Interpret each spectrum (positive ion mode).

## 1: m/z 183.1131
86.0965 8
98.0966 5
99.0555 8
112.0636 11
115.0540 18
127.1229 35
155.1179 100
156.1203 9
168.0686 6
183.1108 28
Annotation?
Likely formula C9H14N2O2 ([M+H]+, ion C9H15N2O2+). Estimated probability 0.79. Eluted at 204 s.
Annotated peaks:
- 183.1108 = precursor
- 155.1179 = C8H15N2O+ (CO lost)
- 127.1229 = C7H15N2+ (C2O2 lost)
- 99.0555 = C4H7N2O+ (C5H8O lost)
- 98.0966 = C6H12N+ (C3H3NO2 lost)
- 86.0965 = C5H12N+ (C4H3NO2 lost)
Structure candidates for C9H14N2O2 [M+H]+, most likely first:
- Cyclo(dehydroala-Leu), C=C1NC(=O)C(CC(C)C)NC1=O, p=0.25
- Brevibactin B, CC=C1NC(=O)C(C(C)C)NC1=O, p=0.04
- something else, p=0.71

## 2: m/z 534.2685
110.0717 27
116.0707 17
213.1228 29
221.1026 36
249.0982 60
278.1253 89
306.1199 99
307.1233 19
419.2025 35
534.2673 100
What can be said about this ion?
Likely formula C24H35N7O7 ([M+H]+, ion C24H36N7O7+). Estimated probability 0.80. Eluted at 211 s.
Annotated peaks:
- 534.2673 = precursor
- 306.1199 = C13H16N5O4+
- 278.1253 = C12H16N5O3+
- 249.0982 = C11H13N4O3+
- 221.1026 = C9H17O6+
- 213.1228 = C10H17N2O3+
- 116.0707 = C5H10NO2+
- 110.0717 = C5H8N3+
Structure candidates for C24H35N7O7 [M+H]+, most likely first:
- CC(C)CC(NC(=O)CNC(=O)C(Cc1cnc[nH]1)NC(=O)C1CCC(=O)N1)C(=O)N1CCCC1C(=O)O (in silico), p=0.08
- CCC(C)C(NC(=O)CNC(=O)C(Cc1cnc[nH]1)NC(=O)C1CCC(=O)N1)C(=O)N1CCCC1C(=O)O (in silico), p=0.05
- something else, p=0.87

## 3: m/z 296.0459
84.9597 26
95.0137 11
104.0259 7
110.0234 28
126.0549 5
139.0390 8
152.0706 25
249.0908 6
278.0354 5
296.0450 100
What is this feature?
Neutral losses: H2O to 278.0354. No confident formula. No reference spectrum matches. Eluted at 221 s.

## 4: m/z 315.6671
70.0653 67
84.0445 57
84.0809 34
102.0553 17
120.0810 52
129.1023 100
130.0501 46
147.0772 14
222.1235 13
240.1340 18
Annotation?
Fragments with one fitting formula: 102.0553 C4H8NO2+, 84.0809 C5H10N+, 84.0445 C4H6NO+, 70.0653 C4H8N+. Commonly read as 84.0809 (lysine or pipecolate immonium), 84.0445 (glutamate or glutamine fragment), 70.0653 (proline immonium), though other structures fit. No confident formula. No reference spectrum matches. Eluted at 229 s.

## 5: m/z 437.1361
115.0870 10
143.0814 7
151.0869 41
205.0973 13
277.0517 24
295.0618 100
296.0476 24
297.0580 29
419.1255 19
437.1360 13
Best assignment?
Neutral losses: H2O to 419.1255. Ranked ion formulas (unconfirmed): C18H26N2NaO7S+ (score 0.65, explains 88%); C24H17N6O3+ (score 0.10, explains 81%). The first would be C18H26N2O7S as [M+Na]+. If C18H26N2NaO7S+: fragments: 419.1255 C18H24N2NaO6S+, 297.0580 C17H13O3S+, 295.0618 C12H16NaO5S+, 277.0517 C12H14NaO4S+, 205.0973 C11H13N2O2+, 151.0869 C8H11N2O+, 143.0814 C6H11N2O2+, 115.0870 C5H11N2O+. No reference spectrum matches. Eluted at 229 s.

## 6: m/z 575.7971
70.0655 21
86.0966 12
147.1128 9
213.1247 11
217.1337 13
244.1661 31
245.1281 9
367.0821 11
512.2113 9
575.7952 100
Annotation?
Fragments with one fitting formula: 147.1128 C6H15N2O2+, 86.0966 C5H12N+, 70.0655 C4H8N+. Commonly read as 86.0966 (leucine or isoleucine immonium), 70.0655 (proline immonium), though other structures fit. No confident formula. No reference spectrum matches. Eluted at 230 s.

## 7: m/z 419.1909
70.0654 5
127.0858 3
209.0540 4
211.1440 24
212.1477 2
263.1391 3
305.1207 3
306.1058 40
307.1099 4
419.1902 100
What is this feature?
Likely formula C18H28N4O6 ([M+Na]+, ion C18H28N4NaO6+). Likely class: Polypeptides. Another ion of the same compound would help confirm this. Estimated probability 0.86. Eluted at 238 s.
Annotated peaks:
- 419.1902 = precursor
- 306.1058 = C12H17N3NaO5+
- 263.1391 = C14H19N2O3+
- 211.1440 = C11H19N2O2+
- 209.0540 = C7H10N2NaO4+
- 127.0858 = C6H11N2O+
- 70.0654 = C4H8N+

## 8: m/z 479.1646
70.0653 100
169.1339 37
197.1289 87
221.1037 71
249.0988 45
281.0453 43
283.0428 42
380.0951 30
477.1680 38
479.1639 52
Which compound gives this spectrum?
Fragments with one fitting formula: 169.1339 C9H17N2O+, 70.0653 C4H8N+. Commonly read as 70.0653 (proline immonium), though other structures fit. No confident formula. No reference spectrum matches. Eluted at 246 s.

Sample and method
Source: Burkholderia
Acquired on: impact
Preparation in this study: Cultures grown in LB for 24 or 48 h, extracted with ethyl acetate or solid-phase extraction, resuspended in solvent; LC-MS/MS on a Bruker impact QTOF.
Time: 48 h
Extract: solid-phase extraction
Medium: LB
Strain: Burkholderia multivorans CF-1
Study: Burkholderia trimethoprim LB
